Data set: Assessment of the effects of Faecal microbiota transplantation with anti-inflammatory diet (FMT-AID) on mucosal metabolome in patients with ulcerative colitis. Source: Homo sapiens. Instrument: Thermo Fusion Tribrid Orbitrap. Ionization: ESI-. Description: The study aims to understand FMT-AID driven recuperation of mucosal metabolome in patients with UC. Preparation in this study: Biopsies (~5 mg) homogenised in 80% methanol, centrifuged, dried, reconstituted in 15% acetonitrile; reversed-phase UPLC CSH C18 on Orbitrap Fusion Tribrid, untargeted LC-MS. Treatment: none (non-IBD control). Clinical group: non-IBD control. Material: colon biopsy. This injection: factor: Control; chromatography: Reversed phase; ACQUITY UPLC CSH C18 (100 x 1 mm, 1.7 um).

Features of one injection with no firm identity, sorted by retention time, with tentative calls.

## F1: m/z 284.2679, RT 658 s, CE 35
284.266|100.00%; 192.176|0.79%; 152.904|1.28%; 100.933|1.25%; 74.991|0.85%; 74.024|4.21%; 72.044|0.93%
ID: Ion formula probably C18H35O2-. The selected precursor is its M+1 isotope peak.

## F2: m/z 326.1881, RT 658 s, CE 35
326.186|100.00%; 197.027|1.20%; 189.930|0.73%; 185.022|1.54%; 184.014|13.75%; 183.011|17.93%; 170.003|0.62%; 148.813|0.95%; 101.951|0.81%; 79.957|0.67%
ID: [M-H]- of C18H30O3S; a weak lead is 4-dodecan-6-ylbenzenesulfonic acid, CCCCCCC(CCCCC)c1ccc(S(=O)(=O)O)cc1 or something close to it. The selected precursor is its M+1 isotope peak.

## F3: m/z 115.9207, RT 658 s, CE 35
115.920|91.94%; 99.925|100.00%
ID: Reads as inorganic or metal-containing ion. This scan alone may not settle the call.

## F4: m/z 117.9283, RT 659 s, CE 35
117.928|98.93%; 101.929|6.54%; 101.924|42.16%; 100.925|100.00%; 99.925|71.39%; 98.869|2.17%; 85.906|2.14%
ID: Reads as inorganic or metal-containing ion. This scan alone may not settle the call.

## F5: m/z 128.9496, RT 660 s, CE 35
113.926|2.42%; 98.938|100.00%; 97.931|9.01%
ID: Reads as inorganic or metal-containing ion.

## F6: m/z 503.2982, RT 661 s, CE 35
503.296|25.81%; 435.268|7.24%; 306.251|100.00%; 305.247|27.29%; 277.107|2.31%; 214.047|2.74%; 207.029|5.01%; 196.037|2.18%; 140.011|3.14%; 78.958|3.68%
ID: Composition C25H45NO7P-; not identified further. The selected precursor is its M+1 isotope peak.

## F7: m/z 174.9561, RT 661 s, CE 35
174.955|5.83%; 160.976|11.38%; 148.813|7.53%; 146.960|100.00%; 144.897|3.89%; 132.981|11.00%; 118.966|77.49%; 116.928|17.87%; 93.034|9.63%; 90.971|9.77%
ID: Probably not a sample metabolite as such: calcium adduct ion, CaC3H3O6-.

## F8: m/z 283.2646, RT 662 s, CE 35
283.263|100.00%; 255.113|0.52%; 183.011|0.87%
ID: Ion formula probably C18H35O2-.

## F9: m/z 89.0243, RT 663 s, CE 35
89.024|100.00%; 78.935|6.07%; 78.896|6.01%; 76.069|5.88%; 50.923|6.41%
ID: Composition C3H5O3-; not identified further. This scan alone may not settle the call.

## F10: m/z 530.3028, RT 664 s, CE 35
480.308|67.97%; 255.232|100.00% = C16H31O2-; 224.068|7.77%; 78.958|2.65%
ID: Probably LPC 16:0, C24H50NO7P, as [M+Cl]-.

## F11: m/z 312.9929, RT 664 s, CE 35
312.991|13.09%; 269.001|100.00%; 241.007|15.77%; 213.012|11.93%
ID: Ion C14H5N2O5S-, likely [M-H]- of C14H6N2O5S; structure open.

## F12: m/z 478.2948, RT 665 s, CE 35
478.292|15.84% = C23H45NO7P- (precursor); 281.248|100.00% = C18H33O2- (C5H12NO5P lost); 214.048|2.11%
ID: A weak lead: LPE 18:1, C23H46NO7P, [M-H]-.

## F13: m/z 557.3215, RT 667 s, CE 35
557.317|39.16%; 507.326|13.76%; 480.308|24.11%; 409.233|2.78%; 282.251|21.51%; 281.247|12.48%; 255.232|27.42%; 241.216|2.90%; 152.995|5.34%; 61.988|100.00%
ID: Composition C26H52ClNO7P-; not identified further. Class: Glycerophospholipids. The selected precursor is its M+1 isotope peak.

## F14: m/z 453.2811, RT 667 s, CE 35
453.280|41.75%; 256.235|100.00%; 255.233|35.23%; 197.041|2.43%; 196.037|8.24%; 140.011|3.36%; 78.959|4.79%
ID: Composition C21H43NO7P-; not identified further. The selected precursor is its M+1 isotope peak.

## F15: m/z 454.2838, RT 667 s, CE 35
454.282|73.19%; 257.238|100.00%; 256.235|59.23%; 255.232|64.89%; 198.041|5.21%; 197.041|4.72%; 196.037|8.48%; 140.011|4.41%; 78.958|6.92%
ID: A weak lead: LPE 16:0, C21H44NO7P, [M-H]-. The selected precursor is its M+2 isotope peak.

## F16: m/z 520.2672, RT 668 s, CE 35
520.264|3.61% = C22H44NNaO9P- (precursor); 452.276|58.89% = C21H43NO7P- (CHNaO2 lost); 255.232|100.00% = C16H31O2-; 196.037|8.26%; 140.011|2.39%; 78.958|2.93%
ID: A weak lead: LPE 16:0, C21H44NO7P, [M-H+HCOONa]-. Another ion of the same compound would help confirm this.

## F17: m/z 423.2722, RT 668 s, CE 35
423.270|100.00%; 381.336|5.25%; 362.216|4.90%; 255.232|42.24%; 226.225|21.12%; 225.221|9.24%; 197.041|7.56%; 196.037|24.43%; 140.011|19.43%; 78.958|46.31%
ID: Composition C20H41NO6P-; not identified further. The selected precursor is its M+1 isotope peak.

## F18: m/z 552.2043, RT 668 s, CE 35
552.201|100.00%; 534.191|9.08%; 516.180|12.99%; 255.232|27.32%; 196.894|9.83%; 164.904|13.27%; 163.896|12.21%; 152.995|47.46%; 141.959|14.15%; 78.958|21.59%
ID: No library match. Candidate ion formulas, none certain: C23H39NO10PS-, score 0.12. Neutral losses: H2O to 534.191, 2 H2O to 516.180.

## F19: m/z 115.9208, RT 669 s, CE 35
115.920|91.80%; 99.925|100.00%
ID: Reads as inorganic or metal-containing ion. This scan alone may not settle the call.

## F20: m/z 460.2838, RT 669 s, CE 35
460.281|100.00% = C23H43NO6P- (precursor); 399.229|4.17% = C21H36O5P- (C2H7NO lost); 263.237|5.09% = C18H31O- (C5H12NO5P lost); 196.037|30.98% = C5H11NO5P-; 169.159|1.34%; 155.143|3.41% = C10H19O-; 152.995|2.77% = C3H6O5P-; 140.011|22.18% = C2H7NO4P-; 122.001|1.91% = C2H5NO3P-; 78.958|35.30% = O3P-
ID: A weak lead: LPE O-18:3, C23H44NO6P, [M-H]-.

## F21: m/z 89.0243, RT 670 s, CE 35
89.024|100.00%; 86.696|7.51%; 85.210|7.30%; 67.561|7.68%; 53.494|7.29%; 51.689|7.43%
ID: Composition C3H5O3-; not identified further. This scan alone may not settle the call.

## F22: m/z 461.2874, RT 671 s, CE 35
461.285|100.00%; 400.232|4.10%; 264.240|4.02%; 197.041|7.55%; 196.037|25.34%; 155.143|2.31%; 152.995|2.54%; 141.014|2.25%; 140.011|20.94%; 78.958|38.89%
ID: A weak lead: LPE O-18:3, C23H44NO6P, [M-H]-. The selected precursor is its M+1 isotope peak.

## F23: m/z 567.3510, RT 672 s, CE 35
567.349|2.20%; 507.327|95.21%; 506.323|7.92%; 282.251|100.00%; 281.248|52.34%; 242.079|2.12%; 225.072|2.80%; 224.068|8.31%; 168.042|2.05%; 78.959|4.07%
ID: Composition C27H53NO9P-; not identified further. The selected precursor is its M+1 isotope peak.

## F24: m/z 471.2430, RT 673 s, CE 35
471.240|100.00% = C24H39O7S- (precursor); 96.959|30.30% = HO4S-; 52.361|1.36%; 52.359|2.87%
ID: Ion C24H39O7S-, likely [M-H]- of C24H40O7S; structure open. Class: Steroids and steroid derivatives. This scan alone may not settle the call.
Chance of each structure for C24H40O7S [M-H]-: 13% 3-Ketopetromyzonol sulfate, CC(CCCOS(=O)(=O)O)C1CCC2C3C(O)CC4CC(=O)CCC4(C)C3CC(O)C12C | 4% deoxycholic acid 12-sulfate, CC(CCC(=O)O)C1CCC2C3CCC4CC(O)CCC4(C)C3CC(OS(=O)(=O)O)C12C | 4% Chenodeoxycholic acid sulfate, CC(CCC(=O)O)C1CCC2C3C(OS(=O)(=O)O)CC4CC(O)CCC4(C)C3CCC12C | 4% Ursodeoxycholic acid 3-sulfate, CC(CCC(=O)O)C1CCC2C3C(O)CC4CC(OS(=O)(=O)O)CCC4(C)C3CCC12C | 3% deoxycholic acid sulfate, CC(CCC(=O)OS(=O)(=O)O)C1CCC2C3C(O)CC4CCCCC4(C)C3CC(O)C12C | 72% not listed

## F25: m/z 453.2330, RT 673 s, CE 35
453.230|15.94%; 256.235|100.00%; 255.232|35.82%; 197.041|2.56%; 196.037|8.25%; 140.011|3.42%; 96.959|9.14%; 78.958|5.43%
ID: Ion C24H37O6S-, likely [M-H]- of C24H38O6S; structure open. Much of the strong signal is not assigned to this ion. The spectrum may be mixed.

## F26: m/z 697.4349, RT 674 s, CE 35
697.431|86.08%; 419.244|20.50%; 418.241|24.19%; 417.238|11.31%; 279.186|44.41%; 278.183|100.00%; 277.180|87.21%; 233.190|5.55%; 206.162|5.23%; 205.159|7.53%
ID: Ion formula probably C40H59N2O8-. The selected precursor is its M+2 isotope peak.

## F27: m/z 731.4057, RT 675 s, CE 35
731.401|5.29% = C40H60ClN2O8- (precursor); 695.424|76.66% = C40H59N2O8- (HCl lost); 417.237|24.83%; 277.180|100.00% = C17H25O3-; 233.190|4.52% = C16H25O-; 205.159|6.66% = C14H21O-
ID: [M+Cl]- of C40H60N2O8; probably Antioxidant 697, CC(C)(C)c1cc(CCC(=O)OCCNC(=O)C(=O)NCCOC(=O)CCc2cc(C(C)(C)C)c(O)c(C(C)(C)C)c2)cc(C(C)(C)C)c1O or a near isomer.
Chance of each structure for C40H60N2O8 [M+Cl]-: 50% Antioxidant 697, CC(C)(C)c1cc(CCC(=O)OCCNC(=O)C(=O)NCCOC(=O)CCc2cc(C(C)(C)C)c(O)c(C(C)(C)C)c2)cc(C(C)(C)C)c1O | 5% CC(C)(C)c1cc(CCC(=O)OCCN(CCOC(=O)CCc2cc(C(C)(C)C)c(O)c(C(C)(C)C)c2)C(=O)C(N)=O)cc(C(C)(C)C)c1O | 4% CC(C)(C)c1cc(CCC(=O)OCCNC(=O)NC(=O)CCOC(=O)CCc2cc(C(C)(C)C)c(O)c(C(C)(C)C)c2)cc(C(C)(C)C)c1O | 4% CC(NC(=O)C(=O)NC(C)OC(=O)CCc1cc(C(C)(C)C)c(O)c(C(C)(C)C)c1)OC(=O)CCc1cc(C(C)(C)C)c(O)c(C(C)(C)C)c1 | 3% CC(C)(C)c1cc(O)cc(C(C)(C)C)c1CCC(=O)OCCNC(=O)C(=O)NCCOC(=O)CCc1c(C(C)(C)C)cc(O)cc1C(C)(C)C | 34% not listed

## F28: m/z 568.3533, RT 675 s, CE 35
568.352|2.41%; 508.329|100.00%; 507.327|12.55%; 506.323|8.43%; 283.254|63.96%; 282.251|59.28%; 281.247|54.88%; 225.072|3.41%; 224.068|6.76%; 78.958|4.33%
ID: Ion formula probably C27H53NO9P-. The selected precursor is its M+2 isotope peak.

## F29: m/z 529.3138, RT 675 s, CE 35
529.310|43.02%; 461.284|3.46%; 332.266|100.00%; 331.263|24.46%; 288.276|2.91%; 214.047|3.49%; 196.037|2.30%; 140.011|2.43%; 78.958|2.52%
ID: Ion formula probably C27H47NO7P-. The selected precursor is its M+1 isotope peak.

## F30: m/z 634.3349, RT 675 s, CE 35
506.323|2.50%; 281.247|4.15% = C18H33O2-; 112.985|100.00% = C2H2NaO4-
ID: Composition C28H54NNaO11P-; not identified further. Another ion of the same compound would help confirm this.
